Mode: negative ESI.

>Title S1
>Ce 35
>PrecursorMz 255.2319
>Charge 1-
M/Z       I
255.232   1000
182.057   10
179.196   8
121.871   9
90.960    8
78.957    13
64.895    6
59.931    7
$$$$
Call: Best ion formula, uncertain: C16H31O2-. Retention 442 s.

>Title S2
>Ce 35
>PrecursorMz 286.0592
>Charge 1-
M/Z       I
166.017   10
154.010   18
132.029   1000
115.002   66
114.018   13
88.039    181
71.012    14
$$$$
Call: Best ion formula, uncertain: C8H16NO8S-. This scan alone may not settle the call. Retention 442 s.

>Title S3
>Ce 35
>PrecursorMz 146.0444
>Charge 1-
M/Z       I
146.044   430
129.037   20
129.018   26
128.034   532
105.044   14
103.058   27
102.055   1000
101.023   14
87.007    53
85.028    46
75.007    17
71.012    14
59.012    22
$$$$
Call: Losses from the precursor: H2O to 128.034, CO2 to 102.055. Formula: undetermined. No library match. Retention 451 s.

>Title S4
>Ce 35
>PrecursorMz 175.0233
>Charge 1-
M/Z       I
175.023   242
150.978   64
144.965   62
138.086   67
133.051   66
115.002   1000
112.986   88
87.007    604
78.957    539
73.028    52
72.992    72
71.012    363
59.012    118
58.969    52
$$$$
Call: Best ion formula, uncertain: C6H7O6-. The call may need more than this one scan. Much of the strong signal is not assigned to this ion. Retention 432 s.

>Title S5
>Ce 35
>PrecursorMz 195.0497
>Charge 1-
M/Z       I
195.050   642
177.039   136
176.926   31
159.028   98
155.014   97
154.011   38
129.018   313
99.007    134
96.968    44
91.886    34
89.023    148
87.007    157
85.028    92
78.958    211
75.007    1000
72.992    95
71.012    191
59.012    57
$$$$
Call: Ion formula C6H11O7-; adduct and structure open. This scan alone may not settle the call. Much of the strong signal is not assigned to this ion. Retention 441 s.

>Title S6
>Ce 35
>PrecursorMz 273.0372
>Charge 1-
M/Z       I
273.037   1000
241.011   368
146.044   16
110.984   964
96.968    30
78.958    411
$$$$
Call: Likely formula C7H15O9P ([M-H]-, ion C7H14O9P-). Much of the strong signal is not assigned to this ion. Retention 444 s.

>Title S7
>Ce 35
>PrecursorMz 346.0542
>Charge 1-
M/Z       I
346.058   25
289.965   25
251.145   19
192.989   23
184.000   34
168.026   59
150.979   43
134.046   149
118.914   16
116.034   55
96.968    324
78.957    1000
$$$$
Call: Best ion formula, uncertain: C9H17NO11P-. This ion alone may not settle the call. Much of the strong signal is not assigned to this ion. Retention 445 s.

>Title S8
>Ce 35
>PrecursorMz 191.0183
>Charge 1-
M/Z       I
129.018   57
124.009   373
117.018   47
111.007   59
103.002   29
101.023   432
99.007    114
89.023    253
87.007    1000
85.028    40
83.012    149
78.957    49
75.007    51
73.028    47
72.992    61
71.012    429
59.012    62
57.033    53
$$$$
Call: Likely formula C6H8O7 ([M-H]-, ion C6H7O7-). Much of the strong signal is not assigned to this ion. Retention 438 s.

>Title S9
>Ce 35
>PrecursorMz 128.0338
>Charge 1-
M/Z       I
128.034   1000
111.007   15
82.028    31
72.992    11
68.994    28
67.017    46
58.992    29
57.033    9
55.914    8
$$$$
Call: Losses from the precursor: NH3 to 111.007, CH2O2 to 82.028. Formula: undetermined. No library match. Retention 448 s.

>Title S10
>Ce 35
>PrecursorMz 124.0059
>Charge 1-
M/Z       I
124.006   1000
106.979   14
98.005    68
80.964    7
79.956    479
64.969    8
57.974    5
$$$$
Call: Reads as inorganic or metal-containing ion. Retention 423 s.

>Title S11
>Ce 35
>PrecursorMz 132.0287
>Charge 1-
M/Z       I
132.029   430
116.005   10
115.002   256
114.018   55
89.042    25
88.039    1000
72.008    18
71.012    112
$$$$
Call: Losses from the precursor: NH3 to 115.002, CO2 to 88.039. Formula: undetermined. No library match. Retention 438 s.

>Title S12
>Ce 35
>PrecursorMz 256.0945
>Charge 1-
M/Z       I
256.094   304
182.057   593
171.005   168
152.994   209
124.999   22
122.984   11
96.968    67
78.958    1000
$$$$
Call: Ion formula C8H19NO6P-; adduct and structure open. Much of the strong signal is not assigned to this ion. Retention 429 s.

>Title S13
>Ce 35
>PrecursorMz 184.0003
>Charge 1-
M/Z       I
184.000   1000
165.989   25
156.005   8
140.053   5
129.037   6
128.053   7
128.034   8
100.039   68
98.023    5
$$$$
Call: Losses from the precursor: H2O to 165.989, CO to 156.005. Formula: undetermined. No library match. Retention 423 s.

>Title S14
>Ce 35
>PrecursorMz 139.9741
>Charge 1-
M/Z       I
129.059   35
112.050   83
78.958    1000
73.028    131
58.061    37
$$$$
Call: Reads as inorganic or metal-containing ion. This scan alone may not settle the call. Retention 445 s.

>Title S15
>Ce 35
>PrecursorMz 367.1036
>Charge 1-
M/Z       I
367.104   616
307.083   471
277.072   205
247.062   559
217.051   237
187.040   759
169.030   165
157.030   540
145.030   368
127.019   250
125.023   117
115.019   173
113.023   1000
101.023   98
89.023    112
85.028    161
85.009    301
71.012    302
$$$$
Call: Losses from the precursor: C2H4O2 to 307.083, C6H12O6 to 187.040. Tentative formulas, best first: C18H15N4O5- 0.50. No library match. Retention 429 s.

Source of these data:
Species: Mus musculus
Acquired on: Thermo Q Exactive Orbitrap
Genotype: Akita (diabetic dam)
Method: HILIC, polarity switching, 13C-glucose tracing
Material: placenta
Sample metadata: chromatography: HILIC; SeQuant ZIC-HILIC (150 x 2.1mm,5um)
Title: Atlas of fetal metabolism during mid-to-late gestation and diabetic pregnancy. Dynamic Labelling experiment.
